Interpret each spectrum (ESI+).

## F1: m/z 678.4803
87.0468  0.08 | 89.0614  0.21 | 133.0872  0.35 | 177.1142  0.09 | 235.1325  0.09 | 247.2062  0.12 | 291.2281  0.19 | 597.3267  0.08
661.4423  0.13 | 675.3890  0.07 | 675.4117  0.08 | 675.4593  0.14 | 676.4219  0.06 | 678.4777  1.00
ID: Tentative composition C35H68NO11+. This scan alone may not settle the call. Eluted at 383 s.

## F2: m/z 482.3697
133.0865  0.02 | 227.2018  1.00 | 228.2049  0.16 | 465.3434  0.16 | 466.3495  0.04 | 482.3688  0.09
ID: Tentative composition C24H52NO8+. This spectrum alone may not be enough to confirm it. Eluted at 379 s.

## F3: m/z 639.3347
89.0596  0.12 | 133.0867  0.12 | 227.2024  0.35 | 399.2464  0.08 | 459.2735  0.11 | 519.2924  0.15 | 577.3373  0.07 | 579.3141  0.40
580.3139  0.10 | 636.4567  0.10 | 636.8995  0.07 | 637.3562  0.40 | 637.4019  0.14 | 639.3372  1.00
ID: Tentative composition C31H52NaO12+. This scan alone may not settle the call. Eluted at 382 s.

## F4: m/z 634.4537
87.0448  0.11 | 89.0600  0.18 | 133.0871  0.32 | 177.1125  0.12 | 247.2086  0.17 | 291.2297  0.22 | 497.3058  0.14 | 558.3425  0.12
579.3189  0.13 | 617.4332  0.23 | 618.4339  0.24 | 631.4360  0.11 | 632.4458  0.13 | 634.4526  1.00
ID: Composition C33H64NO10+; not identified further. This scan alone may not settle the call. Eluted at 383 s.

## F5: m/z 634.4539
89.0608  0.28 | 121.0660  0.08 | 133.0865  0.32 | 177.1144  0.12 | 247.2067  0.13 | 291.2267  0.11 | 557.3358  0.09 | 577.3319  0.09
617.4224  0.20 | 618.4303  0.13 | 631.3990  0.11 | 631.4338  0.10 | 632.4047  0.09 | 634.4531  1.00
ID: Composition C33H64NO10+; not identified further. Eluted at 383 s.

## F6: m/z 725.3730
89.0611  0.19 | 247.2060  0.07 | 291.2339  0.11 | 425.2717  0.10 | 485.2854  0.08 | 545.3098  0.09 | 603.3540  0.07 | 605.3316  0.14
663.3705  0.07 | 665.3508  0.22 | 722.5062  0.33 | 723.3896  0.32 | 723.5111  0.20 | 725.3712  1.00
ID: Tentative composition C35H58NaO14+. This scan alone may not settle the call. Eluted at 384 s.

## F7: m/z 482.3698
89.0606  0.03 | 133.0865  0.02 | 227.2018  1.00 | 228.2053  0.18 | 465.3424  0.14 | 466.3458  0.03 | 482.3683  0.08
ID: Tentative composition C24H52NO8+. This spectrum alone may not be enough to confirm it. Eluted at 377 s.

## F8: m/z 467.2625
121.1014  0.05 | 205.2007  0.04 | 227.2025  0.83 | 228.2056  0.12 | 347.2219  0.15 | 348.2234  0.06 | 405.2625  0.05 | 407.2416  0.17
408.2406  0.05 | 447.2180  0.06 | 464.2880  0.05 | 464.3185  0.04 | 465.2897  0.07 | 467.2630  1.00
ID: Tentative composition C23H40NaO8+. This scan alone may not settle the call. Eluted at 382 s.

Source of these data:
Organism or sample type: Homo sapiens
MS platform: maXis
Study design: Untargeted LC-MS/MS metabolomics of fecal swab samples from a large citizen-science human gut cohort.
Material: feces
Clinical group: healthy
Extract: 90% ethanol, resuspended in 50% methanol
Study: AmericanGut3K dataset
